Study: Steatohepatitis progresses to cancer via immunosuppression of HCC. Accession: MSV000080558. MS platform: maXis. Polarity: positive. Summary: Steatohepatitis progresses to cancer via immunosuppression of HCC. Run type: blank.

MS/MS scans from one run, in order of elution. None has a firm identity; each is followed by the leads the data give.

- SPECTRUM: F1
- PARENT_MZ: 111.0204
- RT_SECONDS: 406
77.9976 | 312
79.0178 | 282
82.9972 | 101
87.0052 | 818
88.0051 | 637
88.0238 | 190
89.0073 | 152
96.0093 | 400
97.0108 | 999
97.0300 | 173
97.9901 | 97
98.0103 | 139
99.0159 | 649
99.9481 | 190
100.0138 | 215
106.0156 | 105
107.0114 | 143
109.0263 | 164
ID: No confident formula. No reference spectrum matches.

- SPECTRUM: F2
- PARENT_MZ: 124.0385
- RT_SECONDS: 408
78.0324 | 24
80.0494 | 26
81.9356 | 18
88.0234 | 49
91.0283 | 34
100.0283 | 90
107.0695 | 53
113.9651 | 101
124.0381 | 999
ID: Tentative composition C6H6NO2+. This scan alone may not settle the call.

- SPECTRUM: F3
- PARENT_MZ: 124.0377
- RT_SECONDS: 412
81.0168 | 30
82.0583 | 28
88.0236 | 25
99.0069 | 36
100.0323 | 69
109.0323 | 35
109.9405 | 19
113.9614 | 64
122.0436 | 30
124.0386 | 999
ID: Likely inorganic or metal-containing ion. This scan alone may not settle the call. Estimated probability 0.63.

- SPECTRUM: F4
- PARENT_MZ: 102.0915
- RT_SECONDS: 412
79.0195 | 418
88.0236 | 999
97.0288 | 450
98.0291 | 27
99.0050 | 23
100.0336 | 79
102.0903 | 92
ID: Tentative composition C5H12NO+. This spectrum alone may not be enough to confirm it. Some main peaks are unassigned, so the spectrum may be mixed.

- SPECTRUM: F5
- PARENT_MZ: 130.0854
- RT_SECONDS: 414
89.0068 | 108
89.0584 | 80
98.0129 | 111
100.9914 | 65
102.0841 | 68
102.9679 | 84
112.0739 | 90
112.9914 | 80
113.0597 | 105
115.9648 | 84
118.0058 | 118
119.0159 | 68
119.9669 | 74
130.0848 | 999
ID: Tentative composition C6H12NO2+. This scan alone may not settle the call.

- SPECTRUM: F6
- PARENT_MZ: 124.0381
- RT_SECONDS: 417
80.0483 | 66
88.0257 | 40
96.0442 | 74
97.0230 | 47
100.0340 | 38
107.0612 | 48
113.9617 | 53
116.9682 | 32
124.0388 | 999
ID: Ion formula C6H6NO2+; adduct and structure open. This scan alone may not settle the call.

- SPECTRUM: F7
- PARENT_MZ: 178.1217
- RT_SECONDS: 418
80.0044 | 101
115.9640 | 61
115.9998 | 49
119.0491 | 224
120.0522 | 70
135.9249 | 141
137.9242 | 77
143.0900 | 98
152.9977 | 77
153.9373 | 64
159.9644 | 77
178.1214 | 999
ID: Tentative composition C11H16NO+. This scan alone may not settle the call.

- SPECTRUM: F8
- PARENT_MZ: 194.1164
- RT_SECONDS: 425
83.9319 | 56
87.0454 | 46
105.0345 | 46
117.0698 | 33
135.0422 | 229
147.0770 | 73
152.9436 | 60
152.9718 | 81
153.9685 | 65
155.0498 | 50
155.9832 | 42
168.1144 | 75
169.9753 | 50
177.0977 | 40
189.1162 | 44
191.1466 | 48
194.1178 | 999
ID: Ion formula C11H16NO2+; adduct and structure open. This scan alone may not settle the call.

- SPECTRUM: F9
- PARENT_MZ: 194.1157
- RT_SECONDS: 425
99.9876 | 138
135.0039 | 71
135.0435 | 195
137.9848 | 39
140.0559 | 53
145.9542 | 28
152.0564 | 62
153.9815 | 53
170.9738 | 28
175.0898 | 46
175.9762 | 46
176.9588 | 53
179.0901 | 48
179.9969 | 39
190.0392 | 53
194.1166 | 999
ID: Ion formula C11H16NO2+; adduct and structure open. This scan alone may not settle the call.

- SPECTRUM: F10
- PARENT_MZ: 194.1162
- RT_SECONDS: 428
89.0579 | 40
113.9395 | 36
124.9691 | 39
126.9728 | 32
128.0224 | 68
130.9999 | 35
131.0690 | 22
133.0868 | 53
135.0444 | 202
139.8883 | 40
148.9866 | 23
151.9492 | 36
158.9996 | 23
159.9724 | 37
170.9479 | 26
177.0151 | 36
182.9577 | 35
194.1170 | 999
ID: Ion formula C11H16NO2+; adduct and structure open. This scan alone may not settle the call.

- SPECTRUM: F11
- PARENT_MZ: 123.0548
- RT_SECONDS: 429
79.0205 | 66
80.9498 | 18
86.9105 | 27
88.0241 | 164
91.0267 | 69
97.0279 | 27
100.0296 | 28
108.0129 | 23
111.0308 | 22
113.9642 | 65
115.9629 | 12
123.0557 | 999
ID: Tentative composition C6H7N2O+. This scan alone may not settle the call.

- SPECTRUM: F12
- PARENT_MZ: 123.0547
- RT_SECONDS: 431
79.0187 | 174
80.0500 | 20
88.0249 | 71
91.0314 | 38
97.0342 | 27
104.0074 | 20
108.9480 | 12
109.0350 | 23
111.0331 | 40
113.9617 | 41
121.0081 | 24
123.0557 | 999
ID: Ion C6H7N2O+, likely [M+H]+ of C6H6N2O; structure open.

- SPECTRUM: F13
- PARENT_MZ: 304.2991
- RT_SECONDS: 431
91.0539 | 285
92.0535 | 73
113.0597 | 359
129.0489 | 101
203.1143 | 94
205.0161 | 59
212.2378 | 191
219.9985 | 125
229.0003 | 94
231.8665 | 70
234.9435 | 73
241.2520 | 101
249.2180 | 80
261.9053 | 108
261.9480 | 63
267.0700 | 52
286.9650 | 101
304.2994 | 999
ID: Tentative composition C21H38N+.

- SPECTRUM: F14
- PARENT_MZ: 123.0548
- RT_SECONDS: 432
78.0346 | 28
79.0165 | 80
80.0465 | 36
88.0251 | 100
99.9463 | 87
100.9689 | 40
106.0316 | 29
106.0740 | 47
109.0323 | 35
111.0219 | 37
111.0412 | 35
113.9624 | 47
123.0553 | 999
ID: Tentative composition C6H7N2O+. This scan alone may not settle the call.

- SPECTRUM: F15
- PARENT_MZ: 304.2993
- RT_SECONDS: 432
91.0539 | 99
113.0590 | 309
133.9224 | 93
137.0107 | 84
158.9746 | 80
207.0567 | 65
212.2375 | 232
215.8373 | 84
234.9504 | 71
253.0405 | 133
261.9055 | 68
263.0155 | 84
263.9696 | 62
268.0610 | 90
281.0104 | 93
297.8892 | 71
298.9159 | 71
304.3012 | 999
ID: Tentative composition C21H38N+.

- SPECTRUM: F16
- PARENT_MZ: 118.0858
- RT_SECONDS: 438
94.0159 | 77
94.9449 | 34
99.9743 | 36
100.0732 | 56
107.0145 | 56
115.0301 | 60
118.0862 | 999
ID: Tentative composition C5H12NO2+.

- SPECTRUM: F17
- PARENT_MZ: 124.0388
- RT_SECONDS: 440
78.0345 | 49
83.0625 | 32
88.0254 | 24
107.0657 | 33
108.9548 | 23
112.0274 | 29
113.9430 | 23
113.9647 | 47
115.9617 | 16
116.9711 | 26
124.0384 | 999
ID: Tentative composition C6H6NO2+.

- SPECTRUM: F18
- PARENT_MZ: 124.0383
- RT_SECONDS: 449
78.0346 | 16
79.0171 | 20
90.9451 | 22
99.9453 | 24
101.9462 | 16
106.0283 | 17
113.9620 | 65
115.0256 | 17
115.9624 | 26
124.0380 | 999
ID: Ion formula C6H6NO2+; adduct and structure open. This scan alone may not settle the call.

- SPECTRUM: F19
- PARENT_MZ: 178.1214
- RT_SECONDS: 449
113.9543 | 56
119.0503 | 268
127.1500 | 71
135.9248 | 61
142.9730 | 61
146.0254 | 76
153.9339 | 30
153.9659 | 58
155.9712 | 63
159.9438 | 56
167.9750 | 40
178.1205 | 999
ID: Tentative composition C11H16NO+. This scan alone may not settle the call.

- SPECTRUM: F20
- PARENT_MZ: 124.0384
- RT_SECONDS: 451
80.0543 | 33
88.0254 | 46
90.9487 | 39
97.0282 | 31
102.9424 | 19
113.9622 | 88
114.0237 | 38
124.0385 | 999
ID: Ion formula C6H6NO2+; adduct and structure open. This scan alone may not settle the call.

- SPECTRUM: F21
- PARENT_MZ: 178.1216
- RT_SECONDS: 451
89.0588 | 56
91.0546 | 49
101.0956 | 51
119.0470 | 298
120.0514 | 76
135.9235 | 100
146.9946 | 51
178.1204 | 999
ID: Ion formula C11H16NO+; adduct and structure open. This scan alone may not settle the call.

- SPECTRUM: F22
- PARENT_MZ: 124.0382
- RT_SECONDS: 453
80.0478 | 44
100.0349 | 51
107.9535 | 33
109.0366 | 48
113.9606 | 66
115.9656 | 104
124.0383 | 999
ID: Tentative composition C6H6NO2+. This scan alone may not settle the call.

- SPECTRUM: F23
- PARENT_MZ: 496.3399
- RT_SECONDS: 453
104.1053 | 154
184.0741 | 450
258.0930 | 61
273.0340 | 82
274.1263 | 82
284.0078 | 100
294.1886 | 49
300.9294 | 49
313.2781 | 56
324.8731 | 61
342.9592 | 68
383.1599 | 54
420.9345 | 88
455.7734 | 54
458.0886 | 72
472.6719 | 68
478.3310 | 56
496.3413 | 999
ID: Ion formula C24H51NO7P+; adduct and structure open.

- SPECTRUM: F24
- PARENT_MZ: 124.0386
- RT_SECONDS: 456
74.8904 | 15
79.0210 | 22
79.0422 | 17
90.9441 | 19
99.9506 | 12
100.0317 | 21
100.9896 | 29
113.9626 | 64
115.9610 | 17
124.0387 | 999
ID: Tentative composition C6H6NO2+. This scan alone may not settle the call.

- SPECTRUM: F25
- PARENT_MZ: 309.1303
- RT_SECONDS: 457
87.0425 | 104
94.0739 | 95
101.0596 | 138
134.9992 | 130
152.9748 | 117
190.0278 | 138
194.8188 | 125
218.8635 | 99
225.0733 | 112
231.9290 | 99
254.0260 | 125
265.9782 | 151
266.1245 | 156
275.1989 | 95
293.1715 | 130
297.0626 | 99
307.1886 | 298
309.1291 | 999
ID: Neutral losses: HNCO to 266.1245. No confident formula. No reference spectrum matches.
